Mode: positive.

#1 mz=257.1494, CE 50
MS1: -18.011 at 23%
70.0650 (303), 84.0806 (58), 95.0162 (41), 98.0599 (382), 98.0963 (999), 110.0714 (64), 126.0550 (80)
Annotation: C12H21N2O4+; most likely C12H20N2O4 as [M+H]+. No structure assigned. Class: Carboxylic acids and derivatives. It comes off at 723 s.
Ranked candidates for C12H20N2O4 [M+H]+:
  CCC(C)C(NC(=O)C1CCCN1C=O)C(=O)O (in silico): 8%
  CC(C)CC(NC(=O)C1CCCN1C=O)C(=O)O (in silico): 7%
  not listed: 85%
Fragment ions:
  126.0550 C6H8NO2+
  98.0963 C6H12N+
  98.0599 C5H8NO+
  84.0806 C5H10N+
  70.0650 C4H8N+

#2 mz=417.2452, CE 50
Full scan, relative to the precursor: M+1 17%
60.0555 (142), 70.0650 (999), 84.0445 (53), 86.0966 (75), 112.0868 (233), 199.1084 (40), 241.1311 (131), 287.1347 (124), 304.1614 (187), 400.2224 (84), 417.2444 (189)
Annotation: Tentatively Arg-Glu-Ile, CCC(C)C(NC(=O)C(CCC(=O)O)NC(=O)C(N)CCCN=C(N)N)C(=O)O or a related isomer (C17H32N6O6, [M+H]+). Class: Polypeptides. It comes off at 723 s.
Ranked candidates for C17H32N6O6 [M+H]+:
  Arg-Glu-Ile, CCC(C)C(NC(=O)C(CCC(=O)O)NC(=O)C(N)CCCN=C(N)N)C(=O)O: 18%
  Arg-Glu-Leu, CC(C)CC(NC(=O)C(CCC(=O)O)NC(=O)C(N)CCCN=C(N)N)C(=O)O: 11%
  not listed: 71%
Fragment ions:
  417.2444 precursor
  304.1614 C11H22N5O5+
  287.1347 C11H19N4O5+
  241.1311 C12H19NO4+•
  199.1084 C9H15N2O3+
  112.0868 C5H10N3+
  86.0966 C5H12N+
  84.0445 C4H6NO+
  70.0650 C4H8N+

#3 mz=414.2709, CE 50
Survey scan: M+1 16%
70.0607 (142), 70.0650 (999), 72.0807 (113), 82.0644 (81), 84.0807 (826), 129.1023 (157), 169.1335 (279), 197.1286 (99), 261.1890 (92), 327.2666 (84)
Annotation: Best ion formula, uncertain: C19H36N5O5+. It comes off at 723 s.
Fragment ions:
  197.1286 C10H17N2O2+
  169.1335 C9H17N2O+
  129.1023 C6H13N2O+
  84.0807 C5H10N+
  82.0644 C5H8N+
  72.0807 C4H10N+
  70.0650 C4H8N+

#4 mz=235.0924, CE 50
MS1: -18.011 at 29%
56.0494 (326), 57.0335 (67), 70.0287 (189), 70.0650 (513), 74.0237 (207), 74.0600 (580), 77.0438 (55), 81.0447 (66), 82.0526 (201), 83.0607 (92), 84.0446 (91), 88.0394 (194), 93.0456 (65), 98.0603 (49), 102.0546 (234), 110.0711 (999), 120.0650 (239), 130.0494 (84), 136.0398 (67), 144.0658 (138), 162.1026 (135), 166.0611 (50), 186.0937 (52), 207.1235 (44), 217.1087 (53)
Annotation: C8H15N2O6+; most likely C8H14N2O6 as [M+H]+. No structure assigned. It comes off at 724 s.
Ranked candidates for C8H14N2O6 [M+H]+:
  beta-aspartyl-threonine, CC(O)C(NC(=O)CC(N)C(=O)O)C(=O)O: 35%
  aspartylthreonine, CC(O)C(NC(=O)C(N)CC(=O)O)C(=O)O: 6%
  not listed: 59%
Fragment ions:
  144.0658 C6H10NO3+
  136.0398 C7H6NO2+
  130.0494 C5H8NO3+
  120.0650 C4H10NO3+
  102.0546 C4H8NO2+
  98.0603 C5H8NO+
  93.0456 C5H5N2+
  88.0394 C3H6NO2+
  84.0446 C4H6NO+
  83.0607 C4H7N2+
  81.0447 C4H5N2+
  74.0600 C3H8NO+
  74.0237 C2H4NO2+
  70.0650 C4H8N+
  70.0287 C3H4NO+
  57.0335 C3H5O+
  56.0494 C3H6N+

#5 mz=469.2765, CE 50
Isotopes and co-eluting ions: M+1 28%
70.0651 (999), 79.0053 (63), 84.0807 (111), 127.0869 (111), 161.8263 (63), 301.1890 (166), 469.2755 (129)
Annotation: C21H37N6O6+; most likely C21H36N6O6 as [M+H]+. No structure assigned. Class: Polypeptides. This scan alone may not settle the call. It comes off at 724 s.
Ranked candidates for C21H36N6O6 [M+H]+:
  CC(NC(=O)C1CCCN1)C(=O)NCC(=O)N1CCCC1C(=O)NC(CCCCN)C(=O)O (in silico): 20%
  not listed: 80%
Fragment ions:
  469.2755 precursor
  127.0869 C6H11N2O+
  84.0807 C5H10N+
  70.0651 C4H8N+

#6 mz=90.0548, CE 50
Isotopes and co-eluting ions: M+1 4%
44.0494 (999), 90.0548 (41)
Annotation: Tentatively Alanine, CC(N)C(=O)O (C3H7NO2, [M+H]+). Class: Carboxylic acids and derivatives. It comes off at 725 s.
Ranked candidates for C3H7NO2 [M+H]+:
  Alanine, CC(N)C(=O)O: 51%
  Sarcosine, CNCC(=O)O: 13%
  not listed: 36%
Fragment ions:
  90.0548 precursor
  44.0494 C2H6N+

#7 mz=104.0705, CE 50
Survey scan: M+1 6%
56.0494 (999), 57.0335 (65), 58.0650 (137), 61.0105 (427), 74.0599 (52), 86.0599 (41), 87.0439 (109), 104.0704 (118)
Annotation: C4H10NO2+; most likely C4H9NO2 as [M+H]+. No structure assigned. It comes off at 725 s.
Ranked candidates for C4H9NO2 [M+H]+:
  (3-aminooxetan-3-yl)methanol, NC1(CO)COC1: 11%
  not listed: 89%
Fragment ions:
  104.0704 precursor
  87.0439 C4H7O2+
  86.0599 C4H8NO+
  74.0599 C3H8NO+
  58.0650 C3H8N+
  57.0335 C3H5O+
  56.0494 C3H6N+

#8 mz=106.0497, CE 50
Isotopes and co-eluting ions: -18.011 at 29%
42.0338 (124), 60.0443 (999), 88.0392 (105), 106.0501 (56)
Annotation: Likely SERINE, NC(CO)C(=O)O (C3H7NO3, [M+H]+). Class: Carboxylic acids and derivatives. It comes off at 725 s.
Ranked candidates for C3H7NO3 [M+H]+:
  SERINE, NC(CO)C(=O)O: 72%
  not listed: 28%
Fragment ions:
  106.0501 precursor
  88.0392 C3H6NO2+
  60.0443 C2H6NO+
  42.0338 C2H4N+

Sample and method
Source: Escherichia coli
Acquired on: Thermo Orbitrap Exploris 240
Material: culture supernatant
Time: 0 h
Treatment: untreated growth control
Strain: clinical isolate
Data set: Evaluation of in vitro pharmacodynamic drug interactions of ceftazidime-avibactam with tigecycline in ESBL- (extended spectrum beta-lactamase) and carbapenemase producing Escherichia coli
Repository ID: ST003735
